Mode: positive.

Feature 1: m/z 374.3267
81.0701;24 = C6H9+
83.0857;15 = C6H11+
86.0966;44 = C5H12N+
91.0542;15 = C7H7+
93.0700;24 = C7H9+
95.0492;17 = C6H7O+
95.0856;31 = C7H11+
105.0700;27 = C8H9+
107.0856;40 = C8H11+
109.1014;24 = C8H13+
119.0857;28 = C9H11+
121.1014;39 = C9H13+
126.0914;25 = C7H12NO+
131.0858;17 = C10H11+
133.1013;21 = C10H13+
135.1169;94 = C10H15+
145.1014;25 = C11H13+
147.1171;21 = C11H15+
159.1171;21 = C12H15+
191.1796;34 = C14H23+ (C7H21NO4 lost)
226.1441;100
329.1931;34
ID: Tentative composition C21H44NO4+. Estimated probability 0.66. RT = 636 s

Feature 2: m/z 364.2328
83.0493;13 = C5H7O+
99.0442;55 = C5H7O2+
101.0598;24 = C5H9O2+
107.0857;11 = C8H11+
111.0441;78 = C6H7O2+
115.0755;24 = C6H11O2+
129.0547;60 = C6H9O3+
143.0705;46 = C7H11O3+
147.0653;33 = C6H11O4+
155.0705;26 = C8H11O3+
161.0812;40 = C7H13O4+
167.1068;17 = C10H15O2+ (C7H19NO5 lost)
173.0813;24 = C8H13O4+ (C9H21NO3 lost)
187.0966;61 = C9H15O4+ (C8H19NO3 lost)
201.1121;82 = C10H17O4+ (C7H17NO3 lost)
217.1072;100 = C10H17O5+ (C7H17NO2 lost)
227.1260;12
249.1331;43 = C11H21O6+ (C6H13NO lost)
283.1685;13
301.1800;12
329.1765;23
347.1856;19
ID: C17H34NO7+; most likely C17H30O7 as [M+NH4]+. No structure assigned. This scan alone may not settle the call. Estimated probability 0.77. RT = 482 s

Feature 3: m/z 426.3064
83.0493;6 = C5H7O+
87.0442;19 = C4H7O2+
89.0598;7 = C4H9O2+
99.0441;5 = C5H7O2+
101.0598;4
111.0441;14 = C6H7O2+
127.0753;4
129.0546;4 = C6H9O3+
149.0234;4 = C8H5O3+
155.0703;100 = C8H11O3+
173.0810;37 = C8H13O4+
175.0966;7 = C8H15O4+
199.0963;3
217.1072;43 = C10H17O5+
261.1334;87
409.1487;18
ID: C20H44NO8+; most likely C20H40O8 as [M+NH4]+. No structure assigned. This scan alone may not settle the call. Estimated probability 0.87. RT = 508 s

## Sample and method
Source given for the study: environmental samples
Mass spectrometer: Q Exactive
Study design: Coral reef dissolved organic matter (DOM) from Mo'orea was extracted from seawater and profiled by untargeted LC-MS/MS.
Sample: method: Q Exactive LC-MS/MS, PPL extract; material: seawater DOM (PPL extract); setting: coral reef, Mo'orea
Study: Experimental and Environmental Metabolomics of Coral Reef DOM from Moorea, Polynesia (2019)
